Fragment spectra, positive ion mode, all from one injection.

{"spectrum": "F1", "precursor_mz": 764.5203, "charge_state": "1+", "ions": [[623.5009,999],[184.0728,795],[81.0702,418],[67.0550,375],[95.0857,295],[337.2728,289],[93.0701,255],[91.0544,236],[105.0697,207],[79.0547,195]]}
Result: The ion is C43H75NO8P+. Likely class: Glycerophospholipids. Retention time: 9.0 min.
Peaks: 67.0550: C5H7+ | 79.0547: C6H7+ | 81.0702: C6H9+ | 91.0544: C7H7+ | 93.0701: C7H9+ | 95.0857: C7H11+ | 105.0697: C8H9+ | 184.0728: C5H15NO4P+ | 337.2728: C21H37O3+

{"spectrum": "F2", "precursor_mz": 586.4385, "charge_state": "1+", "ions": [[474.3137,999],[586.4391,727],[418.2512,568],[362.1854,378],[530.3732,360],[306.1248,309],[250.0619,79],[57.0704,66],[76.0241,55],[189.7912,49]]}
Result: C36H61NO3P+; most likely C36H60NO3P as [M+H]+. No structure assigned. Likely class: Benzene and substituted derivatives. Retention time: 9.1 min.
Peaks: 57.0704: C4H9+ | 250.0619: C12H13NO3P+ | 306.1248: C16H21NO3P+ | 418.2512: C24H37NO3P+ | 474.3137: C28H45NO3P+ | 586.4391: C36H61NO3P+ (precursor)
Chance of each structure for C36H60NO3P [M+H]+: CCCCN(CCCC)P(=O)(Oc1ccc(C(C)(C)C)cc1C(C)(C)C)Oc1ccc(C(C)(C)C)cc1C(C)(C)C (in silico) 0.11 | CC(C)(C)c1cc(C(C)(C)C)c(OP(N)(=O)Oc2c(C(C)(C)C)cc(C(C)(C)C)cc2C(C)(C)C)c(C(C)(C)C)c1 (in silico) 0.03 | not listed 0.86

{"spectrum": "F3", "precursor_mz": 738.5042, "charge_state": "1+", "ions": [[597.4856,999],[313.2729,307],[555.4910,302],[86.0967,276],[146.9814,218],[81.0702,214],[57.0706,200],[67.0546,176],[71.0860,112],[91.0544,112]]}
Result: The ion is C41H73NO8P+. Retention time: 9.4 min.
Peaks: 57.0706: C4H9+ | 67.0546: C5H7+ | 71.0860: C5H11+ | 81.0702: C6H9+ | 86.0967: C5H12N+ | 91.0544: C7H7+ | 313.2729: C19H37O3+ | 555.4910: C34H68O3P+

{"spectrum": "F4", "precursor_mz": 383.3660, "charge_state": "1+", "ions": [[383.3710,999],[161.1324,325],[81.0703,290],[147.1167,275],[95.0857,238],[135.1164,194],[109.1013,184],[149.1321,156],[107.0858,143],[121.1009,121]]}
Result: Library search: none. Formula candidates: C28H47+ (score 0.89, explains 96%). Assuming C28H47+: fragment formulas: 161.1324 C12H17+, 149.1321 C11H17+, 147.1167 C11H15+, 135.1164 C10H15+, 121.1009 C9H13+, 109.1013 C8H13+, 107.0858 C8H11+, 95.0857 C7H11+, 81.0703 C6H9+. Retention time: 9.5 min.

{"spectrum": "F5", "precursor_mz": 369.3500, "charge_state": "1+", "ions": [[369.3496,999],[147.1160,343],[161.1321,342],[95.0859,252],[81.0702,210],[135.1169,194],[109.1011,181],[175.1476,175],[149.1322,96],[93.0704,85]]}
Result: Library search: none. No formula scored well. By mass alone: 161.1321 C12H17+, 149.1322 C11H17+, 135.1169 C10H15+, 109.1011 C8H13+, 95.0859 C7H11+, 93.0704 C7H9+, 81.0702 C6H9+. Retention time: 9.5 min.

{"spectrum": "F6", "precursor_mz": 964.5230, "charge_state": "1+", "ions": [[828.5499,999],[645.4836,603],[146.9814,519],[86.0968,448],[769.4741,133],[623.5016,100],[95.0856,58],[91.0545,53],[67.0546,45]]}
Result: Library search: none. No formula scored well. By mass alone: 95.0856 C7H11+, 91.0545 C7H7+, 86.0968 C5H12N+. Commonly read as 86.0968 (leucine or isoleucine immonium), though other structures fit. Retention time: 9.6 min.

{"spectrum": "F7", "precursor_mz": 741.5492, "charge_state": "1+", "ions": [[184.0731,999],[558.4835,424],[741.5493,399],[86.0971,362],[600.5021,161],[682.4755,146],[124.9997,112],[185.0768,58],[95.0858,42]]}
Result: Tentative composition C39H79N2NaO7P+. Retention time: 9.8 min.
Peaks: 86.0971: C5H12N+ | 95.0858: C7H11+ | 741.5493: C39H79N2NaO7P+ (precursor)

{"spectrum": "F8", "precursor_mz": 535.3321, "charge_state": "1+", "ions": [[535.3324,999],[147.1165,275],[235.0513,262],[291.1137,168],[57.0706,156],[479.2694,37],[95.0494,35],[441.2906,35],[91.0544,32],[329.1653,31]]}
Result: Tentative composition C34H48O3P+. Likely class: Benzene and substituted derivatives. Retention time: 9.9 min.
Peaks: 57.0706: C4H9+ | 91.0544: C7H7+ | 147.1165: C11H15+ | 235.0513: C12H12O3P+ | 291.1137: C16H20O3P+ | 479.2694: C30H40O3P+ | 535.3324: C34H48O3P+ (precursor)
Chance of each structure for C34H47O3P [M+H]+: bis(2,4-ditert-butylphenyl) phenyl phosphite, CC(C)(C)c1ccc(OP(Oc2ccccc2)Oc2ccc(C(C)(C)C)cc2C(C)(C)C)c(C(C)(C)C)c1 0.19 | not listed 0.81

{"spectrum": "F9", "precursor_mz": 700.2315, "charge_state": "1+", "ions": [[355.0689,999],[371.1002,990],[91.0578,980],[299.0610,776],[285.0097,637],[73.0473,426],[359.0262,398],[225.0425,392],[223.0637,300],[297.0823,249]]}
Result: Reads as siloxane background ion. Retention time: 10.0 min.

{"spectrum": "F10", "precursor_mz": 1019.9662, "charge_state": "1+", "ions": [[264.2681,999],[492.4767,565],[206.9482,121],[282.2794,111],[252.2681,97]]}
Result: Tentative composition C64H127N2O6+. Retention time: 10.1 min.
Peaks: 252.2681: C17H34N+ | 264.2681: C18H34N+ | 282.2794: C18H36NO+ | 492.4767: C32H62NO2+

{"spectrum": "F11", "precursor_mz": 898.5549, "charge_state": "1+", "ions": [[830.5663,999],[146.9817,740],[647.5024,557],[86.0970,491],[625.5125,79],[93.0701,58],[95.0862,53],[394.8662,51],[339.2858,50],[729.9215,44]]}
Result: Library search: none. No formula scored well. By mass alone: 95.0862 C7H11+, 93.0701 C7H9+, 86.0970 C5H12N+. Commonly read as 86.0970 (leucine or isoleucine immonium), though other structures fit. Retention time: 10.3 min.

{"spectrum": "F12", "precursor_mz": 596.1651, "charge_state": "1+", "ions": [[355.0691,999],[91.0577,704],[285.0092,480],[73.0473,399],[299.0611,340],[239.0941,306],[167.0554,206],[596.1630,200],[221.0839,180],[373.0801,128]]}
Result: Reads as siloxane background ion. Retention time: 10.4 min.

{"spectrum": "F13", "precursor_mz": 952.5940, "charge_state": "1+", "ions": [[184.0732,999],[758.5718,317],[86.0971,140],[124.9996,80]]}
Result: Tentative composition C51H87NO13P+. Another ion of the same compound would help confirm this. Retention time: 10.7 min.
Peaks: 86.0971: C5H12N+ | 124.9996: C2H6O4P+ | 184.0732: C5H15NO4P+

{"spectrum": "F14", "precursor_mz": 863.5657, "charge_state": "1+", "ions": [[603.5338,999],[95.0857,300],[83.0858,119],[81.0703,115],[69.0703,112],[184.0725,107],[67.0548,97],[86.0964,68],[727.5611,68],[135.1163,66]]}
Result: A weak lead: PI 36:2, C45H83O13P, [M+H]+. Retention time: 11.3 min.
Peaks: 67.0548: C5H7+ | 69.0703: C5H9+ | 81.0703: C6H9+ | 83.0858: C6H11+ | 95.0857: C7H11+ | 135.1163: C10H15+ | 184.0725: C9H12O4+• | 603.5338: C39H71O4+

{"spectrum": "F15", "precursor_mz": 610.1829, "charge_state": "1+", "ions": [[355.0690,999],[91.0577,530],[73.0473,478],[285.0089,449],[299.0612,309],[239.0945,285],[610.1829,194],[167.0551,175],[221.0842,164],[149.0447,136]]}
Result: Reads as siloxane background ion. Retention time: 11.3 min.

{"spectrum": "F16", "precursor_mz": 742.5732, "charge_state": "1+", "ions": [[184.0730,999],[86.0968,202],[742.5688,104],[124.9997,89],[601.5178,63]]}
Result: Likely the lipid PC O-34:3 (C42H80NO7P, [M+H]+). Retention time: 11.5 min.
Peaks: 86.0968: C5H12N+ | 124.9997: C2H6O4P+ | 184.0730: C5H15NO4P+ | 601.5178: C39H69O4+ | 742.5688: C42H81NO7P+ (precursor)

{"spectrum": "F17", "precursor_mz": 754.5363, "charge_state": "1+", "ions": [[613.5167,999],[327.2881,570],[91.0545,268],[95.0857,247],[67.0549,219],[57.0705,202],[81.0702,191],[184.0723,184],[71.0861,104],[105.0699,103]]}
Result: The ion is C42H77NO8P+. Retention time: 11.9 min.

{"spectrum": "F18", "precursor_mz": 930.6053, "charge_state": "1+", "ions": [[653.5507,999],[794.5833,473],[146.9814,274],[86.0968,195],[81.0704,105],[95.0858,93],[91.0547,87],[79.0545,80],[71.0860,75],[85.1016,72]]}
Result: A weak lead: PI 38:3, C47H85O13P, [M+CH3CN+H]+. Another ion of the same compound would help confirm this. Retention time: 12.1 min.
Peaks: 71.0860: C5H11+ | 79.0545: C6H7+ | 81.0704: C6H9+ | 85.1016: C6H13+ | 86.0968: C5H12N+ | 91.0547: C7H7+ | 95.0858: C7H11+ | 794.5833: C46H83O8P+•

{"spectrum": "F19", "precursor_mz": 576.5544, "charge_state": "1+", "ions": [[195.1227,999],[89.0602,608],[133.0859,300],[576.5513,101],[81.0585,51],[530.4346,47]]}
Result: C34H74NO5+; most likely C34H70O5 as [M+NH4]+. No structure assigned. Retention time: 12.1 min.
Peaks: 195.1227: C8H19O5+ | 576.5513: C34H74NO5+ (precursor)
Chance of each structure for C34H70O5 [M+NH4]+: CCCCCCCCCCCCCCCCCCCCCCCCCCOCCOCCOCCOCCO (in silico) 0.17 | CCCCCCCCCCCCCOCCOCCOCCOCCOCCCCCCCCCCCCC 0.07 | not listed 0.76

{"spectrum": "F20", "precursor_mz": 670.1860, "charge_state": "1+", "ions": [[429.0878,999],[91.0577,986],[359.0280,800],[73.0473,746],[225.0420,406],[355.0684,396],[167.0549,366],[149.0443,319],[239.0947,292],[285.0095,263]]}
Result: Reads as siloxane background ion. Retention time: 12.2 min.

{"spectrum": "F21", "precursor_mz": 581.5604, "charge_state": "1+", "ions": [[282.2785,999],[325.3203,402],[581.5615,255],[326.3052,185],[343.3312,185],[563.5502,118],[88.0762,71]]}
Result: [M+H]+ of C36H72N2O3; a weak lead is CCCCCCCCCCCCCCCC(=O)NCCN(CCO)C(=O)CCCCCCCCCCCCCCC or something close to it. Likely class: Fatty Acyls. Retention time: 12.3 min.
Peaks: 88.0762: C4H10NO+ | 282.2785: C18H36NO+ | 325.3203: C20H41N2O+ | 326.3052: C20H40NO2+ | 343.3312: C20H43N2O2+ | 563.5502: C36H71N2O2+ | 581.5615: C36H73N2O3+ (precursor)
Chance of each structure for C36H72N2O3 [M+H]+: CCCCCCCCCCCCCCCC(=O)NCCN(CCO)C(=O)CCCCCCCCCCCCCCC 0.57 | not listed 0.43

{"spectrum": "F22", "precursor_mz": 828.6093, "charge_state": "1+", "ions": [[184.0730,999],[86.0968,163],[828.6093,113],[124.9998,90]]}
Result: Tentative composition C46H87NO9P+. Another ion of the same compound would help confirm this. Retention time: 12.4 min.
Peaks: 86.0968: C5H12N+ | 124.9998: C2H6O4P+ | 184.0730: C5H15NO4P+ | 828.6093: C46H87NO9P+ (precursor)

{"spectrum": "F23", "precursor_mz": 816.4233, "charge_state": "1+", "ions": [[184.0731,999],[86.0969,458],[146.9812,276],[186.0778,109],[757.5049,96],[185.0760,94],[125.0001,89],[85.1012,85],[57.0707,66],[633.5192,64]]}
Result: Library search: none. No formula scored well. By mass alone: 86.0969 C5H12N+, 85.1012 C6H13+, 57.0707 C4H9+. Retention time: 12.4 min.

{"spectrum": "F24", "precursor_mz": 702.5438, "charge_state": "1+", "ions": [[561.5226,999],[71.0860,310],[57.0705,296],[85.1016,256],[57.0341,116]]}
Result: Tentative composition C39H77NO7P+. Likely class: Glycerophospholipids. Retention time: 12.6 min.
Peaks: 57.0341: C3H5O+ | 57.0705: C4H9+ | 71.0860: C5H11+ | 85.1016: C6H13+ | 561.5226: C37H69O3+

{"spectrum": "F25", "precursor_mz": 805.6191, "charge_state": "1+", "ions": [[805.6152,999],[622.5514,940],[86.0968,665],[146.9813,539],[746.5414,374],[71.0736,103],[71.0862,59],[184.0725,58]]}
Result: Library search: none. No formula scored well. By mass alone: 86.0968 C5H12N+, 71.0862 C5H11+. Retention time: 12.8 min.

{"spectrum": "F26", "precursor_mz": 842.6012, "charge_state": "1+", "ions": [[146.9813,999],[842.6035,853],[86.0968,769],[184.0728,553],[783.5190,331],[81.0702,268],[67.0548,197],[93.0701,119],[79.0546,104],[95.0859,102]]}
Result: A weak lead: PC O-40:6, C48H86NO7P, [M+Na]+. Another ion of the same compound would help confirm this. Retention time: 13.5 min.
Peaks: 67.0548: C5H7+ | 79.0546: C6H7+ | 81.0702: C6H9+ | 86.0968: C5H12N+ | 93.0701: C7H9+ | 95.0859: C7H11+ | 146.9813: C2H5NaO4P+ | 842.6035: C48H86NNaO7P+ (precursor)

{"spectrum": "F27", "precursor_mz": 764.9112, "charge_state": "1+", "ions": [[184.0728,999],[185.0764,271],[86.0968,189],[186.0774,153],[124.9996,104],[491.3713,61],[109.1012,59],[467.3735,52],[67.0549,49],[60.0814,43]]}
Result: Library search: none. No formula scored well. By mass alone: 109.1012 C8H13+, 86.0968 C5H12N+. Retention time: 13.7 min.

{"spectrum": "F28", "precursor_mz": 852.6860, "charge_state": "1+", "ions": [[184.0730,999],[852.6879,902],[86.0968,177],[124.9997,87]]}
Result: A weak lead: PC O-42:4, C50H94NO7P, [M+H]+. Retention time: 14.4 min.
Peaks: 86.0968: C5H12N+ | 124.9997: C2H6O4P+ | 184.0730: C5H15NO4P+ | 852.6879: C50H95NO7P+ (precursor)

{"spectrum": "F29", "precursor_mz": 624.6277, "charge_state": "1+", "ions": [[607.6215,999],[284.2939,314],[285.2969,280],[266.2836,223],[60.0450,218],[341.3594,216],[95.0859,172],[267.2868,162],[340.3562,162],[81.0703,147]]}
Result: The ion is C40H82NO3+. Retention time: 14.7 min.

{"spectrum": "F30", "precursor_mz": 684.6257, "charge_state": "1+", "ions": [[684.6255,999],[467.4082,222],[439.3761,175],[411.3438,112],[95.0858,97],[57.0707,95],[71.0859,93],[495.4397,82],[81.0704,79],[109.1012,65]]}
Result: A weak lead: Cer 43:2;O2, C43H83NO3, [M+Na]+. Another ion of the same compound would help confirm this. Retention time: 14.7 min.
Peaks: 57.0707: C4H9+ | 71.0859: C5H11+ | 81.0704: C6H9+ | 95.0858: C7H11+ | 109.1012: C8H13+ | 684.6255: C43H83NNaO3+ (precursor)

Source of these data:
Organism: Homo sapiens
Mass spectrometer: Q-Exactive HF
Study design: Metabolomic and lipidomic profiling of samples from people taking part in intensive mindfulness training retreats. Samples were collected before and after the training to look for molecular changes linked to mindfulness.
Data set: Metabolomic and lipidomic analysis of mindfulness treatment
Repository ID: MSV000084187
